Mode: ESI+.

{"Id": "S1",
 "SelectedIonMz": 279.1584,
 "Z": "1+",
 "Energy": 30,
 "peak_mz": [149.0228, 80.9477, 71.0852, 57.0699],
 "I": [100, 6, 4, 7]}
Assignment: Tentatively MEHP, CCCCC(CC)COC(=O)c1ccccc1C(=O)O (C16H22O4, [M+H]+). Likely class: Benzene and substituted derivatives. (p = 0.65). tR 11.2 min.
Candidates for C16H22O4 [M+H]+, with the chance of each: MEHP, CCCCC(CC)COC(=O)c1ccccc1C(=O)O 0.65; Octyl hydrogen phthalate, CCCCCCCCOC(=O)c1ccccc1C(=O)O 0.04; something else 0.31

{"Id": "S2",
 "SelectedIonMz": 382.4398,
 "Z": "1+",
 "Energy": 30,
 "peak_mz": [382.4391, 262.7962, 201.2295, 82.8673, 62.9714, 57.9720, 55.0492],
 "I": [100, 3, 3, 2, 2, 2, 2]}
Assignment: Composition C26H56N+; not identified further. A better scan would help confirm this. tR 11.3 min.

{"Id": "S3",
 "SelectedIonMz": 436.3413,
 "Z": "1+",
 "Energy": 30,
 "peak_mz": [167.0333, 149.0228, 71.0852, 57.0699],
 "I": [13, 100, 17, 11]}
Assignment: Likely formula C26H42O4 ([M+NH4]+, ion C26H46NO4+). Likely class: Benzene and substituted derivatives. (p = 0.93). tR 11.3 min.
Candidates for C26H42O4 [M+NH4]+, with the chance of each: Dinonyl phthalate, CCCCCCCCCOC(=O)c1ccccc1C(=O)OCCCCCCCCC 0.11; Octyl decyl phthalate, CCCCCCCCCCOC(=O)c1ccccc1C(=O)OCCCCCCCC 0.05; 1-O-heptyl 2-O-undecyl benzene-1,2-dicarboxylate, CCCCCCCCCCCOC(=O)c1ccccc1C(=O)OCCCCCCC 0.04; bis(2-ethylheptyl) benzene-1,2-dicarboxylate, CCCCCC(CC)COC(=O)c1ccccc1C(=O)OCC(CC)CCCCC 0.03; something else 0.77

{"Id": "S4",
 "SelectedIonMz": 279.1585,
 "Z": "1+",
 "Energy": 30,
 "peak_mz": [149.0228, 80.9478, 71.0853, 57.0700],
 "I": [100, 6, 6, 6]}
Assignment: Tentatively MEHP, CCCCC(CC)COC(=O)c1ccccc1C(=O)O (C16H22O4, [M+H]+). Likely class: Benzene and substituted derivatives. (p = 0.65). tR 11.3 min.
Candidates for C16H22O4 [M+H]+, with the chance of each: MEHP, CCCCC(CC)COC(=O)c1ccccc1C(=O)O 0.65; Octyl hydrogen phthalate, CCCCCCCCOC(=O)c1ccccc1C(=O)O 0.04; something else 0.31

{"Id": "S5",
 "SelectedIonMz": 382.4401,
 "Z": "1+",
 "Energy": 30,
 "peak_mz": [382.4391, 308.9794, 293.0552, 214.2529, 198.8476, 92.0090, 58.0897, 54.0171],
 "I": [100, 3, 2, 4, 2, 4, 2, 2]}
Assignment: Tentative composition C26H56N+. tR 11.4 min.

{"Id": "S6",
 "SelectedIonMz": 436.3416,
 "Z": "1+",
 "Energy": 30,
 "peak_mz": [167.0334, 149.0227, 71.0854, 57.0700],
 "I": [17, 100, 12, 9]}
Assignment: Assigned ions: 167.0334 C8H7O4+, 149.0227 C8H5O3+, 71.0854 C5H11+, 57.0700 C4H9+. Likely formula C26H42O4 ([M+NH4]+, ion C26H46NO4+). Likely class: Benzene and substituted derivatives. (p = 0.92). tR 11.4 min.
Candidates for C26H42O4 [M+NH4]+, with the chance of each: Dinonyl phthalate, CCCCCCCCCOC(=O)c1ccccc1C(=O)OCCCCCCCCC 0.11; Octyl decyl phthalate, CCCCCCCCCCOC(=O)c1ccccc1C(=O)OCCCCCCCC 0.05; 1-O-heptyl 2-O-undecyl benzene-1,2-dicarboxylate, CCCCCCCCCCCOC(=O)c1ccccc1C(=O)OCCCCCCC 0.04; bis(2-ethylheptyl) benzene-1,2-dicarboxylate, CCCCCC(CC)COC(=O)c1ccccc1C(=O)OCC(CC)CCCCC 0.03; something else 0.77

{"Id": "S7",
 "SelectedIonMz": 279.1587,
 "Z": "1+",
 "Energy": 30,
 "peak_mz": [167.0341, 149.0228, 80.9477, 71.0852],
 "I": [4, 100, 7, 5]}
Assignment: Tentatively MEHP, CCCCC(CC)COC(=O)c1ccccc1C(=O)O (C16H22O4, [M+H]+). Likely class: Benzene and substituted derivatives. (p = 0.65). tR 11.4 min.
Candidates for C16H22O4 [M+H]+, with the chance of each: MEHP, CCCCC(CC)COC(=O)c1ccccc1C(=O)O 0.65; Octyl hydrogen phthalate, CCCCCCCCOC(=O)c1ccccc1C(=O)O 0.04; something else 0.31

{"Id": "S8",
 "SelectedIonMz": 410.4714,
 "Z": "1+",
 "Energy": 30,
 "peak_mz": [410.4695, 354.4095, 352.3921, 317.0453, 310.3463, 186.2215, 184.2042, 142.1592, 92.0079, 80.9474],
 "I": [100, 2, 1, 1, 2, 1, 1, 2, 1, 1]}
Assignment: Precursor loses C4H8 to 354.4095. Tentatively tributyl(hexadecyl)azanium, CCCCCCCCCCCCCCCC[N+](CCCC)(CCCC)CCCC or a related isomer (C28H60N, [M]+). Likely class: Organonitrogen compounds. (p = 0.64). tR 11.5 min.
Candidates for C28H60N [M]+, with the chance of each: tributyl(hexadecyl)azanium, CCCCCCCCCCCCCCCC[N+](CCCC)(CCCC)CCCC 0.64; something else 0.36

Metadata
Source: Mus musculus
Mass spectrometer: Thermo Q Exactive Orbitrap
Strain: 3T3-L1
Treatment: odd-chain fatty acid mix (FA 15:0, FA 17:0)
Time: 96 h
Genotype: wild type
Material: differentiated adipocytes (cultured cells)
Dose: 100 uM
Data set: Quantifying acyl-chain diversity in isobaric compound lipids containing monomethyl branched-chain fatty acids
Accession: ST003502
